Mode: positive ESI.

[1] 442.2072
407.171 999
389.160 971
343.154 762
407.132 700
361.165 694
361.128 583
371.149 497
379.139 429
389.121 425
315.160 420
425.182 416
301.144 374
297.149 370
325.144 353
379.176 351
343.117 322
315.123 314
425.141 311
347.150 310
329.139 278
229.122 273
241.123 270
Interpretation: Likely formula C21H28O9 ([M+NH4]+, ion C21H32NO9+). tR 318 s.
Assigned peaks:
229.122 C15H17O2+
241.123 C16H17O2+
297.149 C19H21O3+
301.144 C18H21O4+
315.123 C18H19O5+
315.160 C19H23O4+
325.144 C20H21O4+
329.139 C19H21O5+
343.117 C19H19O6+
343.154 C20H23O5+
347.150 C19H23O6+
361.128 C19H21O7+
361.165 C20H25O6+
371.149 C21H23O6+
379.139 C19H23O8+
379.176 C20H27O7+
389.160 C21H25O7+
407.171 C21H27O8+
425.182 C21H29O9+

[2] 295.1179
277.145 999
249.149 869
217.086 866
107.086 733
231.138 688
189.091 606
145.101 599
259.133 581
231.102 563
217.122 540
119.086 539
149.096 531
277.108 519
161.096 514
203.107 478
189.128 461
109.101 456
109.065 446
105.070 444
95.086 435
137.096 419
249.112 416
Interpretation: Likely formula C15H18O6 ([M+H]+, ion C15H19O6+). tR 318 s.
Assigned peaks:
95.086 C7H11+
105.070 C8H9+
107.086 C8H11+
109.065 C7H9O+
109.101 C8H13+
119.086 C9H11+
137.096 C9H13O+
145.101 C11H13+
149.096 C10H13O+
161.096 C11H13O+
189.091 C12H13O2+
189.128 C13H17O+
203.107 C13H15O2+
217.086 C13H13O3+
217.122 C14H17O2+
231.102 C14H15O3+
249.112 C14H17O4+
277.108 C15H17O5+

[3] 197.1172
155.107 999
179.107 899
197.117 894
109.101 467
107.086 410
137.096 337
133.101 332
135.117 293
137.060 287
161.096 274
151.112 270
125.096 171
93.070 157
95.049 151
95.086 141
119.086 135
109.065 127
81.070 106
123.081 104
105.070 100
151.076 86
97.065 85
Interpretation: Tentatively Loliolide, CC1(C)CC(O)CC2(C)OC(=O)C=C12 (C11H16O3, [M+H]+). tR 320 s.
Assigned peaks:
81.070 C6H9+
93.070 C7H9+
95.049 C6H7O+
95.086 C7H11+
97.065 C6H9O+
105.070 C8H9+
107.086 C8H11+
109.065 C7H9O+
109.101 C8H13+
119.086 C9H11+
123.081 C8H11O+
125.096 C8H13O+
133.101 C10H13+
135.117 C10H15+
137.060 C8H9O2+
137.096 C9H13O+
151.076 C9H11O2+
151.112 C10H15O+
155.107 C9H15O2+
161.096 C11H13O+
179.107 C11H15O2+
197.117 C11H17O3+ precursor
Possible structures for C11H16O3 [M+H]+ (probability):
54% Loliolide, CC1(C)CC(O)CC2(C)OC(=O)C=C12
3% 2-acetyl-4,4,6-trimethylcyclohexane-1,3-dione, CC(=O)C1C(=O)C(C)CC(C)(C)C1=O
43% none of these

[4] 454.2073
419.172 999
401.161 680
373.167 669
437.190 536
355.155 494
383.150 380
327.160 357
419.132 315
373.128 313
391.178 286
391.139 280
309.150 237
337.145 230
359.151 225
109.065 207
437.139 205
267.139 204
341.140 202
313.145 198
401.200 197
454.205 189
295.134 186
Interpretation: Likely formula C22H28O9 ([M+NH4]+, ion C22H32NO9+). Likely class: Prenol lipids. tR 320 s.
Assigned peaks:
109.065 C7H9O+
295.134 C19H19O3+
309.150 C20H21O3+
327.160 C20H23O4+
337.145 C21H21O4+
355.155 C21H23O5+
373.128 C20H21O7+
383.150 C22H23O6+
391.139 C20H23O8+
401.161 C22H25O7+
454.205 C22H32NO9+ precursor

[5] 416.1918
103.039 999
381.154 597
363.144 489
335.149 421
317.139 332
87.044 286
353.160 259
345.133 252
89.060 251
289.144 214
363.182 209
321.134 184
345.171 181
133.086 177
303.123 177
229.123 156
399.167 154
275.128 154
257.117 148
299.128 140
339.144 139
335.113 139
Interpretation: Likely formula C19H26O9 ([M+NH4]+, ion C19H30NO9+). tR 321 s.
Assigned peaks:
87.044 C4H7O2+
89.060 C4H9O2+
103.039 C4H7O3+
133.086 C6H13O3+
257.117 C16H17O3+
275.128 C16H19O4+
289.144 C17H21O4+
299.128 C18H19O4+
303.123 C17H19O5+
317.139 C18H21O5+
321.134 C17H21O6+
335.113 C17H19O7+
335.149 C18H23O6+
339.144 C17H23O7+
345.133 C19H21O6+
353.160 C18H25O7+
363.144 C19H23O7+
381.154 C19H25O8+

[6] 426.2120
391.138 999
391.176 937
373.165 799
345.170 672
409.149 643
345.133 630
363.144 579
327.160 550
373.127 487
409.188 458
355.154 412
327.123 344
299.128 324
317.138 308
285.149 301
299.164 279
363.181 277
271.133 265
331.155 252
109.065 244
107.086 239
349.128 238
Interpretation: Likely formula C21H28O8 ([M+NH4]+, ion C21H32NO8+). tR 329 s.
Assigned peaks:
107.086 C8H11+
109.065 C7H9O+
285.149 C18H21O3+
299.128 C18H19O4+
299.164 C19H23O3+
317.138 C18H21O5+
327.123 C19H19O5+
327.160 C20H23O4+
331.155 C19H23O5+
345.133 C19H21O6+
345.170 C20H25O5+
349.128 C18H21O7+
355.154 C21H23O5+
363.144 C19H23O7+
363.181 C20H27O6+
373.165 C21H25O6+
391.176 C21H27O7+

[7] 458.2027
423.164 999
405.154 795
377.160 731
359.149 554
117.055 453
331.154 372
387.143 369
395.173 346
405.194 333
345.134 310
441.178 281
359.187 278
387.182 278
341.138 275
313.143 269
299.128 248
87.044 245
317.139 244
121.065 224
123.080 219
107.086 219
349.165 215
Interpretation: Likely formula C21H28O10 ([M+NH4]+, ion C21H32NO10+). tR 334 s.
Assigned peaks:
87.044 C4H7O2+
107.086 C8H11+
117.055 C5H9O3+
121.065 C8H9O+
123.080 C8H11O+
299.128 C18H19O4+
313.143 C19H21O4+
317.139 C18H21O5+
331.154 C19H23O5+
341.138 C20H21O5+
345.134 C19H21O6+
349.165 C19H25O6+
359.149 C20H23O6+
377.160 C20H25O7+
387.143 C21H23O7+
405.154 C21H25O8+

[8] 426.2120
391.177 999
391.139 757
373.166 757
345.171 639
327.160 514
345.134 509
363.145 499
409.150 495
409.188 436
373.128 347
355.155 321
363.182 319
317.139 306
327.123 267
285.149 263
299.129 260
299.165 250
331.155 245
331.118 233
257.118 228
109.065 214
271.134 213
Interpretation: Likely formula C21H28O8 ([M+NH4]+, ion C21H32NO8+). tR 336 s.
Assigned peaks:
109.065 C7H9O+
285.149 C18H21O3+
299.129 C18H19O4+
299.165 C19H23O3+
317.139 C18H21O5+
327.123 C19H19O5+
327.160 C20H23O4+
331.118 C18H19O6+
331.155 C19H23O5+
345.134 C19H21O6+
355.155 C21H23O5+
363.145 C19H23O7+
373.166 C21H25O6+

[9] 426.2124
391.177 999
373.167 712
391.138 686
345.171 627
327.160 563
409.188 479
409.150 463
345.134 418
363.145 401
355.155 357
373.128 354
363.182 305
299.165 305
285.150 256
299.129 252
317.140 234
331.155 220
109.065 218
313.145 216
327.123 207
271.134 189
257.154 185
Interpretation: Likely formula C21H28O8 ([M+NH4]+, ion C21H32NO8+). Likely class: Prenol lipids. tR 344 s.
Assigned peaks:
109.065 C7H9O+
257.154 C17H21O2+
285.150 C18H21O3+
299.129 C18H19O4+
299.165 C19H23O3+
327.123 C19H19O5+
327.160 C20H23O4+
345.134 C19H21O6+
355.155 C21H23O5+
363.145 C19H23O7+

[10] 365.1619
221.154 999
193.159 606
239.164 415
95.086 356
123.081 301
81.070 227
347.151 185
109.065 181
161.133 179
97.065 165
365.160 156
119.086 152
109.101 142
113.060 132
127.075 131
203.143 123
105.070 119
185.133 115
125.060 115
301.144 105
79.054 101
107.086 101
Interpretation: Losses from the precursor: H2O to 347.151. Small ions: 161.133 C12H17+, 127.075 C7H11O2+, 125.060 C7H9O2+, 123.081 C8H11O+, 119.086 C9H11+, 113.060 C6H9O2+, 109.101 C8H13+, 109.065 C7H9O+, 107.086 C8H11+, 105.070 C8H9+, 97.065 C6H9O+, 95.086 C7H11+, 81.070 C6H9+, 79.054 C6H7+. Candidate ion formulas, none certain: C15H26N4NaO3S+, score 0.15. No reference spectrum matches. tR 348 s.

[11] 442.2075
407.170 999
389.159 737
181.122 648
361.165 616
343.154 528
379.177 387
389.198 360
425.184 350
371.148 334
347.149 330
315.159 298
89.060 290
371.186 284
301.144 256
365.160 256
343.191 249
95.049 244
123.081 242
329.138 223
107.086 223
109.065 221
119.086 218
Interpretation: Likely formula C21H28O9 ([M+NH4]+, ion C21H32NO9+). A better scan would help confirm this. tR 357 s.
Assigned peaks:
89.060 C4H9O2+
95.049 C6H7O+
107.086 C8H11+
109.065 C7H9O+
119.086 C9H11+
123.081 C8H11O+
181.122 C11H17O2+
301.144 C18H21O4+
315.159 C19H23O4+
329.138 C19H21O5+
343.154 C20H23O5+
347.149 C19H23O6+
361.165 C20H25O6+
365.160 C19H25O7+
371.148 C21H23O6+
389.159 C21H25O7+
407.170 C21H27O8+

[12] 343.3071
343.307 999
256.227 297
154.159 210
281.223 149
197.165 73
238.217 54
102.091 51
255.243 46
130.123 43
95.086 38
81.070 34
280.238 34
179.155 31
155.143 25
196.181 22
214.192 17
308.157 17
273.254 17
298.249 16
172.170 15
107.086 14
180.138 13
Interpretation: Small ions: 172.170 C10H22NO+, 154.159 C10H20N+, 130.123 C7H16NO+, 102.091 C5H12NO+, 95.086 C7H11+, 81.070 C6H9+. Candidate ion formulas, none certain: C18H39N4O2+, score 0.31. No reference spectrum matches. tR 363 s.

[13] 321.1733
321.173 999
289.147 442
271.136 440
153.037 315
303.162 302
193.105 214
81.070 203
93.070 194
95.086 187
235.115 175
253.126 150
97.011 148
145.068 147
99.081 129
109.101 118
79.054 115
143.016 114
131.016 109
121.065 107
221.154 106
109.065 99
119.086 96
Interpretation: Losses from the precursor: CH4O to 289.147. Candidate ion formulas, none certain: C15H29O5S+, score 0.83. Top candidate: [M+H]+ of C15H28O5S. Assuming C15H29O5S+: fragment formulas: 289.147 C14H25O4S+, 271.136 C14H23O3S+, 253.126 C14H21O2S+, 235.115 C14H19OS+, 221.154 C14H21O2+, 193.105 C12H17S+, 153.037 C8H9OS+, 145.068 C7H13OS+, 143.016 C6H7O2S+, 131.016 C5H7O2S+, 121.065 C8H9O+, 119.086 C9H11+, 109.101 C8H13+, 109.065 C7H9O+, 99.081 C6H11O+, 97.011 C5H5S+, 95.086 C7H11+, 93.070 C7H9+, 81.070 C6H9+, 79.054 C6H7+. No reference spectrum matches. tR 363 s.

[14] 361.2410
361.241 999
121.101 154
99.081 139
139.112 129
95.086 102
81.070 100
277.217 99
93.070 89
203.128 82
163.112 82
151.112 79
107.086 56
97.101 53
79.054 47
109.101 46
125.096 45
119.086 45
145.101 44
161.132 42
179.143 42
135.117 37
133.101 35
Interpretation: Candidate ion formulas, none certain: C19H37O4S+, score 0.57. Top candidate: [M+H]+ of C19H36O4S. Assuming C19H37O4S+: main product ions: 277.217 C18H29O2+, 203.128 C10H19O4+, 179.143 C12H19O+, 163.112 C11H15O+, 161.132 C12H17+, 151.112 C10H15O+, 145.101 C11H13+, 139.112 C9H15O+, 135.117 C10H15+, 133.101 C10H13+, 125.096 C8H13O+, 121.101 C9H13+, 119.086 C9H11+, 109.101 C8H13+, 107.086 C8H11+, 99.081 C6H11O+, 97.101 C7H13+, 95.086 C7H11+, 93.070 C7H9+, 81.070 C6H9+, 79.054 C6H7+. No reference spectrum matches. tR 365 s.

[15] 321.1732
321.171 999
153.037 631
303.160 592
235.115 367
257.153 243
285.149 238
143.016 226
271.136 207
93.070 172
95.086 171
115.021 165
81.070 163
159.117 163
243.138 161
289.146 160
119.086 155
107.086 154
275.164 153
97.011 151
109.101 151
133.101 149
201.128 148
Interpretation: Losses from the precursor: CH4O to 289.146. Small ions: 159.117 C12H15+, 133.101 C10H13+, 119.086 C9H11+, 109.101 C8H13+, 107.086 C8H11+, 95.086 C7H11+, 93.070 C7H9+, 81.070 C6H9+. Formula: undetermined. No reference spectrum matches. tR 369 s.

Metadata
Source given for the study: environmental samples
MS platform: Q Exactive
Study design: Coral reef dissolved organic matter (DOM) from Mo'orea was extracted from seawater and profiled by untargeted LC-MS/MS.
Method: Q Exactive LC-MS/MS, PPL extract
Setting: coral reef, Mo'orea
Material: seawater DOM (PPL extract)
Dataset: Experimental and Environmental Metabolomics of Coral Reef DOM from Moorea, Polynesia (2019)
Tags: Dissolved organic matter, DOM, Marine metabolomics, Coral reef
